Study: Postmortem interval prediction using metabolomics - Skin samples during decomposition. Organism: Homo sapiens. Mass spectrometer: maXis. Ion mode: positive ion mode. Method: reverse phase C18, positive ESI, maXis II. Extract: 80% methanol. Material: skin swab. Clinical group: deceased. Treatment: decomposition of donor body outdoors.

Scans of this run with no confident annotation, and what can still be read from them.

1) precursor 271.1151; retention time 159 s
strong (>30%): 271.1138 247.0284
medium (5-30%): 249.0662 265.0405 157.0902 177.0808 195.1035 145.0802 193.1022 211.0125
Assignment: Ion formula C11H20NaO6+; adduct and structure open. Another ion of the same compound would help confirm this. Some main peaks are unassigned, so the spectrum may be mixed.

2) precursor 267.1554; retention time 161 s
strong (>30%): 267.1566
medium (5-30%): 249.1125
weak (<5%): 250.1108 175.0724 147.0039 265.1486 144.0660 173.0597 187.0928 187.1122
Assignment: Ion formula probably C15H23O4+. This scan alone may not settle the call.

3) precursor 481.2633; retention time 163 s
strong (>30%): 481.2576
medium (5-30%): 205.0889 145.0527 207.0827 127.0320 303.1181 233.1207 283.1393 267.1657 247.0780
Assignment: Ion formula probably C20H42NaO11+. Another ion of the same compound would help confirm this.

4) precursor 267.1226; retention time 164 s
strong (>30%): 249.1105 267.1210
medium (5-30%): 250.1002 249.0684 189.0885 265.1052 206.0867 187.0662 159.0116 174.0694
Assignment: Ion formula probably C14H19O5+. (p = 0.57).
Assigned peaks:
267.1210 C14H19O5+ precursor
249.1105 C14H17O4+ (loss of H2O)

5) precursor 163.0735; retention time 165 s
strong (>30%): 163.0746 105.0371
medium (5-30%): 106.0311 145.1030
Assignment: Ion formula C10H11O2+; adduct and structure open. This scan alone may not settle the call.

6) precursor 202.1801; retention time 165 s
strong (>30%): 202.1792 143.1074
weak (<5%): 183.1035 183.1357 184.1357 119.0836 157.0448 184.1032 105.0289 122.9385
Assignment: Ion formula C11H24NO2+; adduct and structure open. This scan alone may not settle the call. (p = 0.98).
Structure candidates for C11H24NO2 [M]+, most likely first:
Hexanoylcholine, CCCCCC(=O)OCC[N+](C)(C)C (17%)
2-(2,3-dimethylbutanoyloxy)ethyl-trimethylazanium, CC(C)C(C)C(=O)OCC[N+](C)(C)C (4%)
none of these (79%)
Assigned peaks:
202.1792 C11H24NO2+ precursor
143.1074 C8H15O2+ (loss of C3H9N)

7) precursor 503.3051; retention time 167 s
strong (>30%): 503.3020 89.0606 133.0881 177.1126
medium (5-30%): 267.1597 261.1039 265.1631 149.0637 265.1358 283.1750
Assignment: Likely undecaethylene glycol, OCCOCCOCCOCCOCCOCCOCCOCCOCCOCCOCCO (C22H46O12, [M+H]+).

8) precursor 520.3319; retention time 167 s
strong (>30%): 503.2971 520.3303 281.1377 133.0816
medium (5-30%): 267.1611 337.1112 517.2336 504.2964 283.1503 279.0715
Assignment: Ion formula probably C22H50NO12+. This scan alone may not settle the call.

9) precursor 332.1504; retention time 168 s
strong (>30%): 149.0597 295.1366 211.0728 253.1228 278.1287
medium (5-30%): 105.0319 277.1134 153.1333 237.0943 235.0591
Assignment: Ion formula C18H22NO5+; adduct and structure open. This scan alone may not settle the call. Some main peaks are unassigned, so the spectrum may be mixed.

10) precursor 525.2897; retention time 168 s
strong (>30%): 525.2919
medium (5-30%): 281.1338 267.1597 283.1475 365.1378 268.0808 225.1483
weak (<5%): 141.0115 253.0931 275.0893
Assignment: Ion formula probably C22H46NaO12+. Another ion of the same compound would help confirm this.

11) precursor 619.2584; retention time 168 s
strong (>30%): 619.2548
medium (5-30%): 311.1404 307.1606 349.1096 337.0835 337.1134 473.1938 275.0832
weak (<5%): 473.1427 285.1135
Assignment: C26H44NaO15+; most likely C26H44O15 as [M+Na]+. No structure assigned. Another ion of the same compound would help confirm this. (p = 0.83).
Assigned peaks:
619.2548 C26H44NaO15+ precursor
473.1427 C15H30NaO15+ (loss of C11H14)
285.1135 C17H17O4+

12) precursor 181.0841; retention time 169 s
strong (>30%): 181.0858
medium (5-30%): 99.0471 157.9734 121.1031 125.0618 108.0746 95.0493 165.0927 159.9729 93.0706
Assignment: Ion formula probably C10H13O3+. This scan alone may not settle the call.

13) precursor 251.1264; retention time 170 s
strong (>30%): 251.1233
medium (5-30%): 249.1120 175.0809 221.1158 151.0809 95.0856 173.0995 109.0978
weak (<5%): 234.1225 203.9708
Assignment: Neutral losses: CH2O to 221.1158.

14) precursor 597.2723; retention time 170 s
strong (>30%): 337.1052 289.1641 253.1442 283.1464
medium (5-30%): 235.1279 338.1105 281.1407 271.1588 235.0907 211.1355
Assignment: Ion formula C26H45O15+; adduct and structure open. This scan alone may not settle the call.

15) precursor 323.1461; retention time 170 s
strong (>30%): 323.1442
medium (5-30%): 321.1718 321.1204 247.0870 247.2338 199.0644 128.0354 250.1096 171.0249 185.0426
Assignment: No annotation.

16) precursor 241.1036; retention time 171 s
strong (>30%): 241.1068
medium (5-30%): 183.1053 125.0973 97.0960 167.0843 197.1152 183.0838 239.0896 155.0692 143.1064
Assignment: Ion formula probably C10H18NaO5+. Another ion of the same compound would help confirm this.

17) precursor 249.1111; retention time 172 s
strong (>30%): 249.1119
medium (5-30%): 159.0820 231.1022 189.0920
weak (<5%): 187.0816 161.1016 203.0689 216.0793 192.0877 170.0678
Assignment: Ion formula probably C14H17O4+.

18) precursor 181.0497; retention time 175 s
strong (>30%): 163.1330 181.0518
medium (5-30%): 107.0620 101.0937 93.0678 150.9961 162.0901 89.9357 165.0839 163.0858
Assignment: Ion formula probably C9H9O4+. This scan alone may not settle the call.

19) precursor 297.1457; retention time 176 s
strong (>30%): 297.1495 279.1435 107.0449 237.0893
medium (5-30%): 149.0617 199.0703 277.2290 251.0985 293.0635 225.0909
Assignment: Ion formula probably C19H21O3+. This scan alone may not settle the call. Some main peaks are unassigned, so the spectrum may be mixed.

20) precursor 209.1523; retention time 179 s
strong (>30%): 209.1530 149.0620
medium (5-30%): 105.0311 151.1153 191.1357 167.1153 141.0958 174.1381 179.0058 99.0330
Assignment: Ion formula probably C13H21O2+. This scan alone may not settle the call.

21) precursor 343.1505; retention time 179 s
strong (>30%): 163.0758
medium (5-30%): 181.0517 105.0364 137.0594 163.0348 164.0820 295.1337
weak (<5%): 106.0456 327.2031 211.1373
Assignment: [M+H]+ of C20H22O5; best candidate, uncertain: Di(propylene glycol) dibenzoate, CC(COCC(C)OC(=O)c1ccccc1)OC(=O)c1ccccc1. (p = 0.54).
Structure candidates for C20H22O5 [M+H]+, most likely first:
Di(propylene glycol) dibenzoate, CC(COCC(C)OC(=O)c1ccccc1)OC(=O)c1ccccc1 (54%)
2-(2-benzoyloxypropoxy)propyl benzoate, CC(COC(=O)c1ccccc1)OCC(C)OC(=O)c1ccccc1 (3%)
none of these (43%)
Assigned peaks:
295.1337 C19H19O3+ (loss of CH4O2)
163.0758 C10H11O2+ (loss of C10H12O3)
137.0594 C8H9O2+

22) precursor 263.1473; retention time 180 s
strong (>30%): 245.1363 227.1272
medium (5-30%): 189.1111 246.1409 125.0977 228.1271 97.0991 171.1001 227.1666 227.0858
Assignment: Tentatively the lipid MG 9:1;O2 (C12H22O6, [M+H]+). (p = 0.50).
Assigned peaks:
245.1363 C12H21O5+ (loss of H2O)
227.1272 C12H19O4+ (loss of 2 H2O)
189.1111 C9H17O4+ (loss of C3H6O2)
171.1001 C9H15O3+ (loss of C3H8O3)
125.0977 C8H13O+ (loss of C4H10O5)

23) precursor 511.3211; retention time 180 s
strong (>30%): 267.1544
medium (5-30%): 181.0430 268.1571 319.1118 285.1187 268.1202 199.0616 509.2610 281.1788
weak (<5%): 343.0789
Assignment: Ion formula C26H48NaO8+; adduct and structure open. This scan alone may not settle the call. (p = 0.92).
Assigned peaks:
267.1544 C13H24NaO4+
199.0616 C9H11O5+

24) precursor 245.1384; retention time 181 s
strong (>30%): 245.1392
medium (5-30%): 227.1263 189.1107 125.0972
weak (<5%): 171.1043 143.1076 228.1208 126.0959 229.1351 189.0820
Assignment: Ion formula probably C12H21O5+. This scan alone may not settle the call. (p = 0.85).
Assigned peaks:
245.1392 C12H21O5+ precursor
227.1263 C12H19O4+ (loss of H2O)
189.1107 C9H17O4+ (loss of C3H4O)
143.1076 C8H15O2+ (loss of C4H6O3)
125.0972 C8H13O+ (loss of C4H8O4)

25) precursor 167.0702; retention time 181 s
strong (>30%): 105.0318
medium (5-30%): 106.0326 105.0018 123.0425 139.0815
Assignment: C9H11O3+; most likely C9H10O3 as [M+H]+. No structure assigned. (p = 0.73).
Structure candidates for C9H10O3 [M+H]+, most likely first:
2-Hydroxyethyl benzoate, O=C(OCCO)c1ccccc1 (10%)
none of these (90%)
Assigned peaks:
123.0425 C7H7O2+ (loss of C2H4O)
105.0318 C7H5O+ (loss of C2H6O2)

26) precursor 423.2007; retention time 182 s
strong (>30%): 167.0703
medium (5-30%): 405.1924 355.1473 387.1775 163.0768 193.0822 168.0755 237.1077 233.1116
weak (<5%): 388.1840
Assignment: [M+H]+ of C22H30O8; best candidate, uncertain: 5,5'-Dimethoxysecoisolariciresinol, COc1cc(CC(CO)C(CO)Cc2cc(OC)c(O)c(OC)c2)cc(OC)c1O. Class: Dibenzylbutane lignans. (p = 0.54).
Structure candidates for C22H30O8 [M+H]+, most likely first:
5,5'-Dimethoxysecoisolariciresinol, COc1cc(CC(CO)C(CO)Cc2cc(OC)c(O)c(OC)c2)cc(OC)c1O (54%)
none of these (46%)
Assigned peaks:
405.1924 C22H29O7+ (loss of H2O)
387.1775 C22H27O6+ (loss of 2 H2O)
167.0703 C9H11O3+
163.0768 C10H11O2+

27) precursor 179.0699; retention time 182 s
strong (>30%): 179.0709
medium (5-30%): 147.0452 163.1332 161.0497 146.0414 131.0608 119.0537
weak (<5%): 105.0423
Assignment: C10H11O3+; most likely C10H10O3 as [M+H]+. No structure assigned.

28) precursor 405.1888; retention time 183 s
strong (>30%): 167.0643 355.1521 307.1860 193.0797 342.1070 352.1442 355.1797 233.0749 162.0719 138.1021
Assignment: Ion formula probably C22H29O7+. This scan alone may not settle the call. Some main peaks are unassigned, so the spectrum may be mixed.

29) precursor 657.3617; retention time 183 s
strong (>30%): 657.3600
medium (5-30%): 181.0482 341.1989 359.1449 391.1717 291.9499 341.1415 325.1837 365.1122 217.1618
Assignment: [M+Na]+ of C28H58O15; best candidate, uncertain: HO-PEG14-OH, OCCOCCOCCOCCOCCOCCOCCOCCOCCOCCOCCOCCOCCOCCO. Another ion of the same compound would help confirm this. (p = 0.59).
Assigned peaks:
657.3600 C28H58NaO15+ precursor
341.1989 C18H29O6+

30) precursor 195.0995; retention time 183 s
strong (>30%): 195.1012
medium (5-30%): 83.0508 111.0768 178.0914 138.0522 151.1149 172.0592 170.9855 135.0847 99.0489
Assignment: Ion formula probably C11H15O3+. This scan alone may not settle the call.

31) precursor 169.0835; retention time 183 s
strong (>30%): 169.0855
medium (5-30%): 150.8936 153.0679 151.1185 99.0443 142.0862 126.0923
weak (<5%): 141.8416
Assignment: Ion formula probably C7H14NaO3+. This scan alone may not settle the call.

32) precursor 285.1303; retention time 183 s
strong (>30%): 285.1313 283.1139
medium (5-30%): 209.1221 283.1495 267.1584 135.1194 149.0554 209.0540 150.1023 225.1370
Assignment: Ion formula C12H22NaO6+; adduct and structure open. Another ion of the same compound would help confirm this. Some main peaks are unassigned, so the spectrum may be mixed.

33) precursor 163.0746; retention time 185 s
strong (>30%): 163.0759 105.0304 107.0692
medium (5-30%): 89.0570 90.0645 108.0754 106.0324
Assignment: Ion formula C10H11O2+; adduct and structure open. This scan alone may not settle the call. Some main peaks are unassigned, so the spectrum may be mixed.

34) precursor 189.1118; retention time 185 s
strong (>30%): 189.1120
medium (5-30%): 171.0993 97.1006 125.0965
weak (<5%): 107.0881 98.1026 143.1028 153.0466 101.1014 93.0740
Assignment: Ion formula C9H17O4+; adduct and structure open. This scan alone may not settle the call.
